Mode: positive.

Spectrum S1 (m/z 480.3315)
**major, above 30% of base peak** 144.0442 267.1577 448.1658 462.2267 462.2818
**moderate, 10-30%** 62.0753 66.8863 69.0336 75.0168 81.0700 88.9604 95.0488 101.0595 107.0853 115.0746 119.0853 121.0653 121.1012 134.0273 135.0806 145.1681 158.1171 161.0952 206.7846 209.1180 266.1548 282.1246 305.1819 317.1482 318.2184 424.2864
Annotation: Ion formula probably C27H46NO6+. It comes off at 7.4 min.

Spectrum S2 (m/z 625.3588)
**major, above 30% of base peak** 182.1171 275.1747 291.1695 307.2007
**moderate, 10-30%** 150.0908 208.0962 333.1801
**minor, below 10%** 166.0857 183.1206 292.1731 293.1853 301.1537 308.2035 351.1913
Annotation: Ion formula probably C34H49N4O7+. It comes off at 7.5 min.
Peaks: 150.0908: C9H12NO+; 166.0857: C9H12NO2+; 182.1171: C10H16NO2+; 208.0962: C11H14NO3+; 275.1747: C16H23N2O2+; 291.1695: C16H23N2O3+; 293.1853: C16H25N2O3+; 301.1537: C17H21N2O3+; 307.2007: C17H27N2O3+; 333.1801: C18H25N2O4+

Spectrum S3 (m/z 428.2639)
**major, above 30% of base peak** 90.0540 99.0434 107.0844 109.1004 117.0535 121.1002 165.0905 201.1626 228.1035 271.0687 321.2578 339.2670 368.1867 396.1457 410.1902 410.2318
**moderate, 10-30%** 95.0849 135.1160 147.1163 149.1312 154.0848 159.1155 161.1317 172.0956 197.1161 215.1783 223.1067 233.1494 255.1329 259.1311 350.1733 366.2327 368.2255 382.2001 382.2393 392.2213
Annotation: Ion formula probably C22H38NO7+. This scan alone may not settle the call. It comes off at 7.6 min.

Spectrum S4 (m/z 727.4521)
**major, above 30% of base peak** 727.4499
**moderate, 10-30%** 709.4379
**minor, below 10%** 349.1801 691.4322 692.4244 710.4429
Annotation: Ion C41H63N2O9+, likely [M+H]+ of C41H62N2O9; structure open. It comes off at 7.6 min.
Peaks: 709.4379: C41H61N2O8+ (loss of H2O); 727.4499: precursor

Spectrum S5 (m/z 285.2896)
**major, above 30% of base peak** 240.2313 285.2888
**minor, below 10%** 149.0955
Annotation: [M+H]+ of C17H36N2O; a weak lead is N-[3-(Dimethylamino)propyl]dodecanamide, CCCCCCCCCCCC(=O)NCCCN(C)C or something close to it. It comes off at 7.7 min.
Peaks: 240.2313: C15H30NO+ (loss of C2H7N); 285.2888: precursor
Structure candidates for C17H36N2O [M+H]+, most likely first: N-[3-(Dimethylamino)propyl]dodecanamide, CCCCCCCCCCCC(=O)NCCCN(C)C: 0.65; not listed: 0.35

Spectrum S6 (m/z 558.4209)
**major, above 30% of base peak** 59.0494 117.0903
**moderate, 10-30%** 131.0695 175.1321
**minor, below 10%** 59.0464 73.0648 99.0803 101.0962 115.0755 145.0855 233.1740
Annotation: Tentatively PPG (9), CC(O)COC(C)COC(C)COC(C)COC(C)COC(C)COC(C)COC(C)COC(C)CO (C27H56O10, [M+NH4]+). Class: Organooxygen compounds. It comes off at 7.7 min.
Peaks: 59.0494: C3H7O+; 73.0648: C4H9O+; 99.0803: C6H11O+; 101.0962: C6H13O+; 115.0755: C6H11O2+; 117.0903: C6H13O2+; 131.0695: C6H11O3+; 145.0855: C7H13O3+; 175.1321: C9H19O3+; 233.1740: C12H25O4+
Structure candidates for C27H56O10 [M+NH4]+, most likely first: PPG (9), CC(O)COC(C)COC(C)COC(C)COC(C)COC(C)COC(C)COC(C)COC(C)CO: 0.68; not listed: 0.32

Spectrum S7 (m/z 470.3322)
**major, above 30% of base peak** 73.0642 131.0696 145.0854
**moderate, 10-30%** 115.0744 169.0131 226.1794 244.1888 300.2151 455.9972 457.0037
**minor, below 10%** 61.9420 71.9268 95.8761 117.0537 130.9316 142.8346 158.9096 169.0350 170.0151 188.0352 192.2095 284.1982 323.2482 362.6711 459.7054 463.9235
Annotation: Ion C22H48NO9+, likely [M+NH4]+ of C22H44O9; structure open. It comes off at 7.8 min.
Peaks: 73.0642: C4H9O+; 115.0744: C6H11O2+; 117.0537: C5H9O3+; 131.0696: C6H11O3+; 145.0854: C7H13O3+; 169.0131: C7H5O5+; 226.1794: C13H24NO2+; 244.1888: C13H26NO3+
Structure candidates for C22H44O9 [M+NH4]+, most likely first: CCOC(=O)CCOCCOCCOCCOCCOCCOCCOCC(C)CC: 0.12; CCCCCOCCOCCOCCOCCOCCOCCOCCC(=O)OCC: 0.05; not listed: 0.83

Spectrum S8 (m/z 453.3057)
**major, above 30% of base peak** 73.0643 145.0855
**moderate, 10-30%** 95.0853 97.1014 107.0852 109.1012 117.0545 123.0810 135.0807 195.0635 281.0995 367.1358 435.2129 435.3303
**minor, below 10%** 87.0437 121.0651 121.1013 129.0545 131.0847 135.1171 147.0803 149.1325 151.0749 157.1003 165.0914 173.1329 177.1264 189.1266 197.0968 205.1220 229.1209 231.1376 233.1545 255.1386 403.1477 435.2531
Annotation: Ion formula probably C22H45O9+. This ion alone may not settle the call. It comes off at 7.8 min.
Peaks: 73.0643: C4H9O+; 87.0437: C4H7O2+; 95.0853: C7H11+; 97.1014: C7H13+; 107.0852: C8H11+; 109.1012: C8H13+; 117.0545: C5H9O3+; 121.0651: C8H9O+; 121.1013: C9H13+; 129.0545: C6H9O3+; 131.0847: C10H11+; 135.0807: C9H11O+; 135.1171: C10H15+; 145.0855: C7H13O3+; 147.0803: C10H11O+; 149.1325: C11H17+; 151.0749: C9H11O2+; 157.1003: C12H13+; 177.1264: C12H17O+; 189.1266: C13H17O+; 195.0635: C10H11O4+; 205.1220: C13H17O2+; 229.1209: C15H17O2+; 231.1376: C15H19O2+

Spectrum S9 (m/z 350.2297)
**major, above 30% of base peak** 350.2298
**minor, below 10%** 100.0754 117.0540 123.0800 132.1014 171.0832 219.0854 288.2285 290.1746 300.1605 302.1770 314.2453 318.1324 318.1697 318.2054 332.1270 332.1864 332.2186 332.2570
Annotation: Ion formula probably C18H33NNaO4+. It comes off at 7.9 min.
Peaks: 100.0754: C5H10NO+; 117.0540: C5H9O3+; 123.0800: C8H11O+; 132.1014: C6H14NO2+; 288.2285: C17H31NNaO+ (loss of CH2O3); 332.2186: C18H31NNaO3+ (loss of H2O); 350.2298: precursor

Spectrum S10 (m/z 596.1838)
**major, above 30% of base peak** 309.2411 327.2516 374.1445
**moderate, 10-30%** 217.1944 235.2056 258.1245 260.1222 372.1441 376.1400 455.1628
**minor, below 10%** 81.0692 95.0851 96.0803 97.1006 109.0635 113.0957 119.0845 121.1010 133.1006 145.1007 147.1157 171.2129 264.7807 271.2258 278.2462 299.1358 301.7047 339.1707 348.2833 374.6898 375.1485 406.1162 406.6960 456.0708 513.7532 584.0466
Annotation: Losses from the precursor: C2H8NO4P to 455.1628. Small ions: 147.1157 C11H15+, 133.1006 C10H13+, 121.1010 C9H13+, 113.0957 C7H13O+, 97.1006 C7H13+, 96.0803 C6H10N+, 95.0851 C7H11+, 81.0692 C6H9+. It comes off at 7.9 min.

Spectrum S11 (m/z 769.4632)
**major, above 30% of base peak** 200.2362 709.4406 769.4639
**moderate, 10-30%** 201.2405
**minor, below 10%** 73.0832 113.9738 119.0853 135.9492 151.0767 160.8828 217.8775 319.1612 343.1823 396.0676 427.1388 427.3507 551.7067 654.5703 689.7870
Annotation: Losses from the precursor: C2H4O2 to 709.4406. Small ions: 119.0853 C9H11+. It comes off at 7.9 min.

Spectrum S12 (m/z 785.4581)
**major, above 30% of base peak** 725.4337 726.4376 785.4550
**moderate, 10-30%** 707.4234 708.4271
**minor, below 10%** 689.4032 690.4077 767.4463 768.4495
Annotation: Losses from the precursor: H2O to 767.4463, C2H4O2 to 725.4337. It comes off at 7.9 min.

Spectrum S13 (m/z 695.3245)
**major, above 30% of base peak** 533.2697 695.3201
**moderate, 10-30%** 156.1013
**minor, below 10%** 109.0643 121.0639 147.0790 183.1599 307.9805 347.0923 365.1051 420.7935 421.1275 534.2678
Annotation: Ion formula probably C33H52NaO14+. This scan alone may not settle the call. It comes off at 8.0 min.
Peaks: 109.0643: C7H9O+; 121.0639: C8H9O+; 147.0790: C10H11O+; 347.0923: C12H20NaO10+; 365.1051: C14H21O11+; 533.2697: C27H42NaO9+; 695.3201: precursor

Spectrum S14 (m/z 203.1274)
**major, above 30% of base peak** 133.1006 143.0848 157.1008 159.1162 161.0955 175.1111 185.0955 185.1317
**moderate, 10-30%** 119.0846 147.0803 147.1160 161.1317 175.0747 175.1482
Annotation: Composition C10H19O4+; not identified further. Possibly formed in the source. It comes off at 8.1 min.

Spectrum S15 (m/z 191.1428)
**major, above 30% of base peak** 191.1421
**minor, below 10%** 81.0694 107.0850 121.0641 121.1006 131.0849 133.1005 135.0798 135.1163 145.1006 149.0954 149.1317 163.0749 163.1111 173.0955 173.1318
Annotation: Composition C13H19O+; not identified further. It comes off at 8.1 min.
Peaks: 81.0694: C6H9+; 107.0850: C8H11+ (loss of C5H8O); 121.0641: C8H9O+ (loss of C5H10); 121.1006: C9H13+ (loss of C4H6O); 131.0849: C10H11+ (loss of C3H8O); 133.1005: C10H13+ (loss of C3H6O); 135.0798: C9H11O+ (loss of C4H8); 135.1163: C10H15+ (loss of C3H4O); 145.1006: C11H13+ (loss of C2H6O); 149.0954: C10H13O+ (loss of C3H6); 149.1317: C11H17+ (loss of C2H2O); 163.1111: C11H15O+ (loss of C2H4); 173.1318: C13H17+ (loss of H2O); 191.1421: precursor

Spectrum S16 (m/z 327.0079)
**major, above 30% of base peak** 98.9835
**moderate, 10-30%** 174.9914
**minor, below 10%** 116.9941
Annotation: Ion formula probably C9H19Cl3O4P+. Class: Organic phosphoric acids and derivatives. It comes off at 8.2 min.
Structure candidates for C9H18Cl3O4P [M+H]+, most likely first: Tris(1-chloro-2-propyl)phosphate, CC(CCl)OP(=O)(OC(C)CCl)OC(C)CCl: 0.30; Tris(2-chloropropyl) phosphate, CC(Cl)COP(=O)(OCC(C)Cl)OCC(C)Cl: 0.04; not listed: 0.66

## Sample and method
Source given for the study: environmental samples
MS platform: LTQ Orbitrap Elite
This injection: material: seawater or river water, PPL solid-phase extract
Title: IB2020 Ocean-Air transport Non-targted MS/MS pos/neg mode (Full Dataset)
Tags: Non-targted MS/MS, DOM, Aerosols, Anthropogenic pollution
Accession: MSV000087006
